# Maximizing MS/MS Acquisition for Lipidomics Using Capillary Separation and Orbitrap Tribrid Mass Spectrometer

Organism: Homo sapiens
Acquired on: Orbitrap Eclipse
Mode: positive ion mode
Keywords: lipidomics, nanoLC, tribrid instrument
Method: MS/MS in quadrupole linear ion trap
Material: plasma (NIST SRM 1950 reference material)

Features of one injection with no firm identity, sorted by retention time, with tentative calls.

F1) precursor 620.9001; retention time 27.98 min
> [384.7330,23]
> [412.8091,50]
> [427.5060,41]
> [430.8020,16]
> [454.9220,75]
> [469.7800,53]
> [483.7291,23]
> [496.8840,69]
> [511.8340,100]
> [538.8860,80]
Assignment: Likely inorganic or metal-containing ion.

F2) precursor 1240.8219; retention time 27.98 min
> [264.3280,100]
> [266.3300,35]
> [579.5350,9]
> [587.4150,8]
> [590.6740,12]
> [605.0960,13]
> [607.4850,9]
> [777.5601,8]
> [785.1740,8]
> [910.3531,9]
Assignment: The ion is C62H111N11NaO13+. This scan alone may not settle the call. Much of the strong signal is not assigned to this ion.

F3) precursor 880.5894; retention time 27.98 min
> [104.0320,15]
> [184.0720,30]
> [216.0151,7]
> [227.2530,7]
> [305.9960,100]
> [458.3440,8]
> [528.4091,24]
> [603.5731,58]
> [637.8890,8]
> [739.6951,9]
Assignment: Tentative composition C45H87NO13P+. This scan alone may not settle the call.

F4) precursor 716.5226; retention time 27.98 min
> [83.0561,6]
> [86.0410,7]
> [146.9380,17]
> [184.0271,100] C8H9O3P+•
> [385.7440,4]
> [469.9030,5]
> [570.5490,16]
> [575.5550,76]
> [592.5731,41]
> [593.1351,6]
Assignment: Tentative composition C39H75NO8P+. Likely class: Glycerophospholipids.

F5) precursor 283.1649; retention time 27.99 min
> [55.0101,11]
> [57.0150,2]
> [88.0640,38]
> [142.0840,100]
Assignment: Tentative composition C14H23N2O4+. This scan alone may not settle the call. Much of the strong signal is not assigned to this ion.

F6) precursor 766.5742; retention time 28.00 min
> [86.1050,9]
> [102.1011,37]
> [146.8190,7]
> [184.0361,100] C4H11NO5P+
> [184.9540,15]
> [186.0910,21] C12H12NO+
> [187.0900,10]
> [262.3130,9]
> [624.5350,27] C41H70NO3+
> [706.5090,23]
Assignment: Tentative composition C44H81NO7P+.

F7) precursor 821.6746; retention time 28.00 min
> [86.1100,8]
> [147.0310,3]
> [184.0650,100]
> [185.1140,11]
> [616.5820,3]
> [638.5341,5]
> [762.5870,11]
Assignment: Tentative composition C45H94N2O8P+.

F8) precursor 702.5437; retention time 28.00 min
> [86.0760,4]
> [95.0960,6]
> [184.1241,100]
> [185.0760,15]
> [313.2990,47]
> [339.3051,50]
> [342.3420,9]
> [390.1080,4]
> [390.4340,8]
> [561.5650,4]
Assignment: Tentatively the lipid PE O-34:2 (C39H76NO7P, [M+H]+). This scan alone may not settle the call.

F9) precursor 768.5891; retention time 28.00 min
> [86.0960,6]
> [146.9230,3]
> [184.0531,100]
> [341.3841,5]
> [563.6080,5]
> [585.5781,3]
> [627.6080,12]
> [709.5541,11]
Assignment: Tentative composition C44H83NO7P+. This scan alone may not settle the call.

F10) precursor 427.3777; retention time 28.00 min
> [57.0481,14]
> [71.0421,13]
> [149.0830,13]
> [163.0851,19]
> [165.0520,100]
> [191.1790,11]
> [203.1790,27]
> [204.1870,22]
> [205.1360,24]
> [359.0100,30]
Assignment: Tentative composition C26H51O4+. This scan alone may not settle the call. Much of the strong signal is not assigned to this ion.

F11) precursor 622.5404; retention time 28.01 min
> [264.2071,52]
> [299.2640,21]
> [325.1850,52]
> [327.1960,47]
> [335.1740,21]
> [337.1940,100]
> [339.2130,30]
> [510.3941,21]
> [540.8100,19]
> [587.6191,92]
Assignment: Tentative composition C38H72NO5+.

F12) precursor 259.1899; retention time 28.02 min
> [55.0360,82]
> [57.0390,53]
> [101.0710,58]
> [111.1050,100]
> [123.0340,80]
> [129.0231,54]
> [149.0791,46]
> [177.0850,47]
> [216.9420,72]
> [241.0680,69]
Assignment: No formula scored well. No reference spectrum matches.

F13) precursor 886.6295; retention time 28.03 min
> [86.1070,15]
> [146.9720,38] C3H2NO4P+•
> [184.0540,10]
> [268.0850,3]
> [283.8900,6]
> [469.1121,4]
> [681.6180,28] C46H81O3+
> [703.2291,5]
> [703.5960,100]
> [827.5671,35]
Assignment: C50H90NNaO8P+; most likely C50H90NO8P as [M+Na]+. No structure assigned. Likely class: Glycerophospholipids. This scan alone may not settle the call.

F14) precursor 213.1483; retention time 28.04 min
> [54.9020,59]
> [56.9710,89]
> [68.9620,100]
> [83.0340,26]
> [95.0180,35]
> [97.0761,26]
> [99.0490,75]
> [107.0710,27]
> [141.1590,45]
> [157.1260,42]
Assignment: No formula scored well. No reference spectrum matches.

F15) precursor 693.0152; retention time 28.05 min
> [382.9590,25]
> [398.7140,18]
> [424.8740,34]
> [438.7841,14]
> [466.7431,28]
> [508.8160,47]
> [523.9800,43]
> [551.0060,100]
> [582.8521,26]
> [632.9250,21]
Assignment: Likely inorganic or metal-containing ion.

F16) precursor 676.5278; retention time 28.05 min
> [70.9480,4]
> [184.0270,37] C8H9O3P+•
> [185.0320,4]
> [239.1931,4]
> [285.2591,15]
> [313.2880,100] C23H37+
> [364.2331,19]
> [510.8761,5]
> [535.5940,4]
> [676.5280,12] C37H75NO7P+ (precursor)
Assignment: Tentative composition C37H75NO7P+.

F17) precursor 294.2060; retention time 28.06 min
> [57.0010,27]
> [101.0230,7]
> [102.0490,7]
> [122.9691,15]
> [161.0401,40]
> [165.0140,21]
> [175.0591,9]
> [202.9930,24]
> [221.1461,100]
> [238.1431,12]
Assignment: Tentative composition C17H28NO3+. This scan alone may not settle the call. Much of the strong signal is not assigned to this ion.

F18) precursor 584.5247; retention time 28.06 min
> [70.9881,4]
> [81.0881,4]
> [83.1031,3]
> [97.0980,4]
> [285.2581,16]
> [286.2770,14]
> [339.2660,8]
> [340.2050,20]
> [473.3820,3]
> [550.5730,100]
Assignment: Tentative composition C35H70NO5+. Much of the strong signal is not assigned to this ion.

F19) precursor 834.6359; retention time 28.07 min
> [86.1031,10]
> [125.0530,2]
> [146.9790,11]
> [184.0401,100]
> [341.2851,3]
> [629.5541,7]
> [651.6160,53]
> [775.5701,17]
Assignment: Tentative composition C47H90NNaO7P+.

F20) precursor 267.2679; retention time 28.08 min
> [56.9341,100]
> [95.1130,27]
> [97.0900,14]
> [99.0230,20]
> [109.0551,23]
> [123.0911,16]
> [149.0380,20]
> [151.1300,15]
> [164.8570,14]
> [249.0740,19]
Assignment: No formula scored well. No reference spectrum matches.

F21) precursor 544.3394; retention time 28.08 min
> [86.0341,4]
> [104.1301,53]
> [184.0760,100] C12H10NO+
> [355.2780,10]
> [369.1641,5]
> [383.3060,4]
> [485.1611,12]
> [509.2701,5]
> [526.3670,10]
> [527.4581,4]
Assignment: C28H51NO7P+; most likely C28H50NO7P as [M+H]+. No structure assigned. Likely class: Glycerophospholipids.

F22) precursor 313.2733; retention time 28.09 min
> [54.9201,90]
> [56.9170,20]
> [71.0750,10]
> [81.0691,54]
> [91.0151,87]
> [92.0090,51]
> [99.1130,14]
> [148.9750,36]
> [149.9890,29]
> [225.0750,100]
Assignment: Tentative composition C19H37O3+. May be an in-source fragment. Much of the strong signal is not assigned to this ion.

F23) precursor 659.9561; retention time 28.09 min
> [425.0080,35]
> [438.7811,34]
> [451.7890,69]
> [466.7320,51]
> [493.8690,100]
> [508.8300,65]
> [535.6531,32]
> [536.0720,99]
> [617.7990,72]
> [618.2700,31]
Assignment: Likely inorganic or metal-containing ion.

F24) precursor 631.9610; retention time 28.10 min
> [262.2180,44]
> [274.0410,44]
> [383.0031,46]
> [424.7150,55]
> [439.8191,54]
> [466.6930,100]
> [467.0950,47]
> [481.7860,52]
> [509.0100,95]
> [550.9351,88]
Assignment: Likely inorganic or metal-containing ion.

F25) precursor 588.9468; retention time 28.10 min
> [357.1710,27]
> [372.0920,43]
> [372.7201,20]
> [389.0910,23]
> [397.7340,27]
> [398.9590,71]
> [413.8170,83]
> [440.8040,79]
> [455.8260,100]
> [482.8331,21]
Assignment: Likely inorganic or metal-containing ion.

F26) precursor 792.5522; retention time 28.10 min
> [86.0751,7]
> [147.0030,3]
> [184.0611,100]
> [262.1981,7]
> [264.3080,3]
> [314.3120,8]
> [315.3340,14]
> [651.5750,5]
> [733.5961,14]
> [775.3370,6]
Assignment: Tentative composition C45H79NO8P+. This scan alone may not settle the call.

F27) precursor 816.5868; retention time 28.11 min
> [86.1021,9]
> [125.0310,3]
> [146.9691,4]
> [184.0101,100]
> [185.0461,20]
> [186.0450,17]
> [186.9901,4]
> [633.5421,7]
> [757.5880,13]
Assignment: Tentative composition C46H84NNaO7P+. Another ion of the same compound would help confirm this.

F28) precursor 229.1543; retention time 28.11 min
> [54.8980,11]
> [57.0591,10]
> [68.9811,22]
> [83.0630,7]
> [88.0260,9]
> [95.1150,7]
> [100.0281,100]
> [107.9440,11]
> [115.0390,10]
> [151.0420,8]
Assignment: Tentative composition C11H21N2O3+. This scan alone may not settle the call.

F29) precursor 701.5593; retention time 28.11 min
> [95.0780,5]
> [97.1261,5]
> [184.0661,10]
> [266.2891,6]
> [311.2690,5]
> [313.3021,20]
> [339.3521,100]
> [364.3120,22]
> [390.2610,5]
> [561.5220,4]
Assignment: Tentative composition C39H78N2O6P+.

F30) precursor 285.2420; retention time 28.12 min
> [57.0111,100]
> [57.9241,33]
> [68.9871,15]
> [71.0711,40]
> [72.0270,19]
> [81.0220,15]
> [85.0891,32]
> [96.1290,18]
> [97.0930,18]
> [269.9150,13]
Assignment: Tentative composition C17H33O3+. This scan alone may not settle the call. Much of the strong signal is not assigned to this ion.
